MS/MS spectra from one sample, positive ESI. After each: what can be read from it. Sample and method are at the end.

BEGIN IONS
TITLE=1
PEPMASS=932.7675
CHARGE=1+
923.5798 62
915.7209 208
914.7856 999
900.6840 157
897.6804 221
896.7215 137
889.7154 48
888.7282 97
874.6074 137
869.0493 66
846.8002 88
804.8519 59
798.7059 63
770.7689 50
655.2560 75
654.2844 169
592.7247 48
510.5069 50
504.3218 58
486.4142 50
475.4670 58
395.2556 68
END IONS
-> Ion formula probably C60H102NO6+. Much of the strong signal is not assigned to this ion. Retention 18.9 min.

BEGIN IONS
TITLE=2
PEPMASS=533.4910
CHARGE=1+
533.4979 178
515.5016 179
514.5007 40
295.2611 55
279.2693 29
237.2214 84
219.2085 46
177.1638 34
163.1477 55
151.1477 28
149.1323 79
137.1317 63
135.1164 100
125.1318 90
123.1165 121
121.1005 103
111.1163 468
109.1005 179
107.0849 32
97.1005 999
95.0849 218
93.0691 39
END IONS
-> Ion formula probably C35H65O3+. Retention 18.9 min.
Annotated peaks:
  m/z 95.0849 C7H11+
  m/z 97.1005 C7H13+
  m/z 109.1005 C8H13+
  m/z 111.1163 C8H15+
  m/z 121.1005 C9H13+
  m/z 123.1165 C9H15+
  m/z 125.1318 C9H17+
  m/z 135.1164 C10H15+
  m/z 137.1317 C10H17+
  m/z 149.1323 C11H17+
  m/z 163.1477 C12H19+
  m/z 237.2214 C16H29O+
  m/z 295.2611 C19H35O2+

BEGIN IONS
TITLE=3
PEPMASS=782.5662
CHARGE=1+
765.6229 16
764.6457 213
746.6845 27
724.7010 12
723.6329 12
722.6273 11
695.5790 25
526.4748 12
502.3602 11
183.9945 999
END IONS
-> Probably PC 36:4, C44H80NO8P, as [M+H]+. Retention 18.9 min.

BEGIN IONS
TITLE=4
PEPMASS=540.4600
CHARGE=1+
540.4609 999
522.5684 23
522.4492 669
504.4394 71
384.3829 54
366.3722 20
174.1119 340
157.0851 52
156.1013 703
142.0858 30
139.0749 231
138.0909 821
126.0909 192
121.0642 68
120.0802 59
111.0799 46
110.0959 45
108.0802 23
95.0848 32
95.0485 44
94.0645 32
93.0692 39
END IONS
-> Probably Cer 32:2;O4, C32H61NO5, as [M+H]+. Retention 18.9 min.
Annotated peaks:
  m/z 93.0692 C7H9+
  m/z 95.0485 C6H7O+
  m/z 110.0959 C7H12N+
  m/z 111.0799 C7H11O+
  m/z 120.0802 C8H10N+
  m/z 121.0642 C8H9O+
  m/z 126.0909 C7H12NO+
  m/z 138.0909 C8H12NO+
  m/z 139.0749 C8H11O2+
  m/z 156.1013 C8H14NO2+
  m/z 157.0851 C8H13O3+
  m/z 174.1119 C8H16NO3+
  m/z 384.3829 C24H50NO2+
  m/z 504.4394 C32H58NO3+
  m/z 522.4492 C32H60NO4+
  m/z 540.4609 precursor

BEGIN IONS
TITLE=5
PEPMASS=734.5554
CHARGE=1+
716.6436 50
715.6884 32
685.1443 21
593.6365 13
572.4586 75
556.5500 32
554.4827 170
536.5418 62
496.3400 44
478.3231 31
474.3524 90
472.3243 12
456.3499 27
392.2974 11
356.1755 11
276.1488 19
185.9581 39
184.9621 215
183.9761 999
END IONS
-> Ion formula probably C43H76NO8+. This scan alone may not settle the call. Much of the strong signal is not assigned to this ion. Retention 19.0 min.

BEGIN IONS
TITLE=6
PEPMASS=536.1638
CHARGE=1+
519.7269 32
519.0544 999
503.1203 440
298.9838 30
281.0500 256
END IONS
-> Reads as siloxane background ion. This scan alone may not settle the call. Retention 19.0 min.

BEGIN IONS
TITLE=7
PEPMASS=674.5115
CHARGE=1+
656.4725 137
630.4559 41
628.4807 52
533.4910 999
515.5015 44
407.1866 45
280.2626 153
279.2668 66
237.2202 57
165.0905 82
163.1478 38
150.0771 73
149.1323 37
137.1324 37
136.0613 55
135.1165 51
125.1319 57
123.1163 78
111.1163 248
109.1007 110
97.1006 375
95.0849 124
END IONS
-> C37H73NO7P+; most likely C37H72NO7P as [M+H]+. No structure assigned. Likely class: Glycerophospholipids. Retention 19.0 min.
Annotated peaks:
  m/z 95.0849 C7H11+
  m/z 97.1006 C7H13+
  m/z 109.1007 C8H13+
  m/z 111.1163 C8H15+
  m/z 123.1163 C9H15+
  m/z 125.1319 C9H17+
  m/z 135.1165 C10H15+
  m/z 165.0905 C10H13O2+
  m/z 237.2202 C16H29O+
  m/z 279.2668 C19H35O+
  m/z 280.2626 C18H34NO+
  m/z 515.5015 C32H67O4+
  m/z 533.4910 C35H65O3+
  m/z 656.4725 C37H69O7P+•

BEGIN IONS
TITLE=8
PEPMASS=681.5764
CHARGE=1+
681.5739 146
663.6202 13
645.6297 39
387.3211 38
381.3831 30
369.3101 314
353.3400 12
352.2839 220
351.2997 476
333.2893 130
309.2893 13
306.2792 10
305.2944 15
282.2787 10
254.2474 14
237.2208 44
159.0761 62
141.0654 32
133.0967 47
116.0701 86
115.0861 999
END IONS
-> [M+H]+ of C40H76N2O6; a weak lead is CCCCCCCCCCCCCC(CC(=O)NC(CCCN)C(=O)O)OC(=O)CC(O)CCCCCCCC1CC1CCCCCC or something close to it. Likely class: Carboxylic acids and derivatives. Retention 19.0 min.
Annotated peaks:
  m/z 115.0861 C5H11N2O+
  m/z 116.0701 C5H10NO2+
  m/z 133.0967 C5H13N2O2+
  m/z 159.0761 C6H11N2O3+
  m/z 237.2208 C16H29O+
  m/z 333.2893 C21H37N2O+
  m/z 351.2997 C21H39N2O2+
  m/z 352.2839 C21H38NO3+
  m/z 369.3101 C21H41N2O3+
  m/z 681.5739 precursor
Possible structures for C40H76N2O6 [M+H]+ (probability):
  0.30 CCCCCCCCCCCCCC(CC(=O)NC(CCCN)C(=O)O)OC(=O)C(O)CCCCCCCCC1CC1CCCCCC
  0.30 CCCCCCCCCCCCCC(CC(=O)NC(CCCN)C(=O)O)OC(=O)CC(O)CCCCCCCC1CC1CCCCCC
  0.40 not listed

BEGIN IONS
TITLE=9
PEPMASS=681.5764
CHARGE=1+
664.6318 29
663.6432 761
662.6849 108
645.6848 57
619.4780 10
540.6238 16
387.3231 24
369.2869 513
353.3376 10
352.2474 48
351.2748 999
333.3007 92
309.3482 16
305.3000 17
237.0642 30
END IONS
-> [M+H]+ of C40H76N2O6; a weak lead is CCCCCCCCCCCCCC(CC(=O)NC(CCCN)C(=O)O)OC(=O)CC(O)CCCCCCCC1CC1CCCCCC or something close to it. Likely class: Carboxylic acids and derivatives. This scan alone may not settle the call. Retention 19.0 min.
Annotated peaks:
  m/z 351.2748 C21H37NO3+•
  m/z 352.2474 C20H34NO4+
Possible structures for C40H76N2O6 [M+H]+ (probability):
  0.27 CCCCCCCCCCCCCC(CC(=O)NC(CCCN)C(=O)O)OC(=O)CC(O)CCCCCCCC1CC1CCCCCC
  0.19 CCCCCCCCCCCCCC(CC(=O)NC(CCCN)C(=O)O)OC(=O)C(O)CCCCCCCCC1CC1CCCCCC
  0.54 not listed

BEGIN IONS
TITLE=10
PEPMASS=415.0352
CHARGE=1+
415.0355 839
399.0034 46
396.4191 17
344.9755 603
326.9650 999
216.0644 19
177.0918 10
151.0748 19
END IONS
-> Reads as inorganic or metal-containing ion. Retention 19.1 min.

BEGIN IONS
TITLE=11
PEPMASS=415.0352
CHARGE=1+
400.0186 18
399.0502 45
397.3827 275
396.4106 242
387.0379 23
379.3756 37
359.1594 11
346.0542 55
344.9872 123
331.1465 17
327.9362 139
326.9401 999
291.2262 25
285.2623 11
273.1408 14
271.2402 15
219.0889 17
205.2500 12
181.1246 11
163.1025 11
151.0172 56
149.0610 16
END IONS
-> Reads as inorganic or metal-containing ion. This scan alone may not settle the call. Retention 19.1 min.

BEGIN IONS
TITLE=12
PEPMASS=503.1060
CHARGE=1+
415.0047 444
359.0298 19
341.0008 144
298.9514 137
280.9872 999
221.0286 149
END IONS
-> Reads as siloxane background ion. This scan alone may not settle the call. Retention 19.1 min.

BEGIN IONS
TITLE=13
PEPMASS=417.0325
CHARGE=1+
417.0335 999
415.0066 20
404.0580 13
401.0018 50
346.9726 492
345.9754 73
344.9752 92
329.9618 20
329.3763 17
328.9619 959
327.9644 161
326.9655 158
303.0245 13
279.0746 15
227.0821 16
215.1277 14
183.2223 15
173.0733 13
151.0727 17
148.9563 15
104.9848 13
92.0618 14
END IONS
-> Reads as inorganic or metal-containing ion. Retention 19.2 min.

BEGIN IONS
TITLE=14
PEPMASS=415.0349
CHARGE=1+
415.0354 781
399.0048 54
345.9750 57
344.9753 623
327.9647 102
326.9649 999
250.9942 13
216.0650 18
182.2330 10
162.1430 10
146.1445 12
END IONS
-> Reads as inorganic or metal-containing ion. Retention 19.2 min.

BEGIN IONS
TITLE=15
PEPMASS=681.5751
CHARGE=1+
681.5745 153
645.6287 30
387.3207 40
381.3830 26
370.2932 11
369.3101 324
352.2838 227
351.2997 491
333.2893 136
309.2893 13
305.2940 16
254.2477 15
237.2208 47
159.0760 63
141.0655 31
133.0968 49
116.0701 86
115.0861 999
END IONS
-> [M+H]+ of C40H76N2O6; a weak lead is CCCCCCCCCCCCCC(CC(=O)NC(CCCN)C(=O)O)OC(=O)CC(O)CCCCCCCC1CC1CCCCCC or something close to it. Retention 19.2 min.
Annotated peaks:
  m/z 115.0861 C5H11N2O+
  m/z 116.0701 C5H10NO2+
  m/z 133.0968 C5H13N2O2+
  m/z 159.0760 C6H11N2O3+
  m/z 237.2208 C16H29O+
  m/z 333.2893 C21H37N2O+
  m/z 351.2997 C21H39N2O2+
  m/z 352.2838 C21H38NO3+
  m/z 369.3101 C21H41N2O3+
  m/z 681.5745 precursor
Possible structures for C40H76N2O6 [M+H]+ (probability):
  0.34 CCCCCCCCCCCCCC(CC(=O)NC(CCCN)C(=O)O)OC(=O)CC(O)CCCCCCCC1CC1CCCCCC
  0.23 CCCCCCCCCCCCCC(CC(=O)NC(CCCN)C(=O)O)OC(=O)C(O)CCCCCCCCC1CC1CCCCCC
  0.43 not listed

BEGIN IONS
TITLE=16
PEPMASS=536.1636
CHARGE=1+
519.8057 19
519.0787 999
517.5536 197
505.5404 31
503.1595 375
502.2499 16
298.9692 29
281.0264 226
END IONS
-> Reads as siloxane background ion. This scan alone may not settle the call. Retention 19.3 min.

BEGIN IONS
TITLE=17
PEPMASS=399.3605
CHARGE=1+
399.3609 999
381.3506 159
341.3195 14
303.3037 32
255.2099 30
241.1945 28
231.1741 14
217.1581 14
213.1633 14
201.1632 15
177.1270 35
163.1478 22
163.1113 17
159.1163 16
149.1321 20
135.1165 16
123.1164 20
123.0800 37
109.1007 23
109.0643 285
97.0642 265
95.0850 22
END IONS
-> [M+H]+ of C28H46O; best candidate, uncertain: campest-4-en-3-one, CC(C)C(C)CCC(C)C1CCC2C3CCC4=CC(=O)CCC4(C)C3CCC12C. Retention 19.4 min.
Annotated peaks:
  m/z 95.0850 C7H11+
  m/z 97.0642 C6H9O+
  m/z 109.0643 C7H9O+
  m/z 109.1007 C8H13+
  m/z 123.0800 C8H11O+
  m/z 123.1164 C9H15+
  m/z 135.1165 C10H15+
  m/z 149.1321 C11H17+
  m/z 159.1163 C12H15+
  m/z 163.1113 C11H15O+
  m/z 163.1478 C12H19+
  m/z 177.1270 C12H17O+
  m/z 201.1632 C15H21+
  m/z 213.1633 C16H21+
  m/z 217.1581 C15H21O+
  m/z 231.1741 C16H23O+
  m/z 241.1945 C18H25+
  m/z 255.2099 C19H27+
  m/z 303.3037 C22H39+
  m/z 341.3195 C25H41+
  m/z 381.3506 C28H45+
  m/z 399.3609 precursor
Possible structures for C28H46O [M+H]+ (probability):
  0.67 campest-4-en-3-one, CC(C)C(C)CCC(C)C1CCC2C3CCC4=CC(=O)CCC4(C)C3CCC12C
  0.03 CCC(C)CCCC(C)C1CCC2C3CCC4=CC(=O)CCC4(C)C3CCC12C
  0.30 not listed

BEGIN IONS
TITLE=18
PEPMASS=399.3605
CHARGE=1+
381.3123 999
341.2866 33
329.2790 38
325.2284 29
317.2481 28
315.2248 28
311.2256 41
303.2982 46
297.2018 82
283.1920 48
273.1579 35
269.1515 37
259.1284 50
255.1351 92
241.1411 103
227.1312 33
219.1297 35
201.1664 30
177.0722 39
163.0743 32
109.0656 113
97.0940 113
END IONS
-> Ion formula C28H47O+; adduct and structure open. This scan alone may not settle the call. Much of the strong signal is not assigned to this ion. Retention 19.4 min.

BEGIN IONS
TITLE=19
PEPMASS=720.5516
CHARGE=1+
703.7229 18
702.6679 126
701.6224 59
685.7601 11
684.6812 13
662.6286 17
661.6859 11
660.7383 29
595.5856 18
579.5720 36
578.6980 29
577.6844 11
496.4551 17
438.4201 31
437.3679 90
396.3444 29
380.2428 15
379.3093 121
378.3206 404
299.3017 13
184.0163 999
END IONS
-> Ion formula C39H79NO8P+; adduct and structure open. This scan alone may not settle the call. Retention 19.4 min.

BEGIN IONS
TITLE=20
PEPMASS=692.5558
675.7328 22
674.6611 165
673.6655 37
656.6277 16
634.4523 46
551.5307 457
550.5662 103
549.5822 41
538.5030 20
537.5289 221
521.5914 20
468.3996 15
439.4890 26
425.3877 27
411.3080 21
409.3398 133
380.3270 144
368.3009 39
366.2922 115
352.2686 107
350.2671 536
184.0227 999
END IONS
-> Ion formula probably C38H79NO7P+. Retention 19.5 min.

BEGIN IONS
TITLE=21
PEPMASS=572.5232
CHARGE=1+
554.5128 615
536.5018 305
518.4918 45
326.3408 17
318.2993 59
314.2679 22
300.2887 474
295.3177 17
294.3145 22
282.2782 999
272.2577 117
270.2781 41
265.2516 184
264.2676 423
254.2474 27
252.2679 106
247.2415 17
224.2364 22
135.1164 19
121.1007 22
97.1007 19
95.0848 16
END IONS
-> A weak lead: Cer 34:0;O4, C34H69NO5, [M+H]+. Retention 19.5 min.
Annotated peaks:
  m/z 252.2679 C17H34N+
  m/z 264.2676 C18H34N+
  m/z 265.2516 C18H33O+
  m/z 270.2781 C17H36NO+
  m/z 272.2577 C16H34NO2+
  m/z 282.2782 C18H36NO+
  m/z 300.2887 C18H38NO2+
  m/z 318.2993 C18H40NO3+
  m/z 518.4918 C34H64NO2+
  m/z 536.5018 C34H66NO3+
  m/z 554.5128 C34H68NO4+

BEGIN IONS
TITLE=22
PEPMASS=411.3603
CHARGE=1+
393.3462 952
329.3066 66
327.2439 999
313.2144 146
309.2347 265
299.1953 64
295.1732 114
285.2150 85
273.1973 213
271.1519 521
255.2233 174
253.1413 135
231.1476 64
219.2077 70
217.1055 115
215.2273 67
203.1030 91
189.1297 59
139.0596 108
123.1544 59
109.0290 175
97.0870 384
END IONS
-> Ion formula probably C29H47O+. This scan alone may not settle the call. Much of the strong signal is not assigned to this ion. Retention 19.5 min.

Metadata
Source given for the study: soil microbial community
MS platform: LTQ Orbitrap Velos Pro
Sample metadata: method: LC-MS/MS positive mode, reversed-phase lipidomics; treatment: rewetting with water to 19% gravimetric water; time: 90 min after wet-up; material: arid grassland soil
Study: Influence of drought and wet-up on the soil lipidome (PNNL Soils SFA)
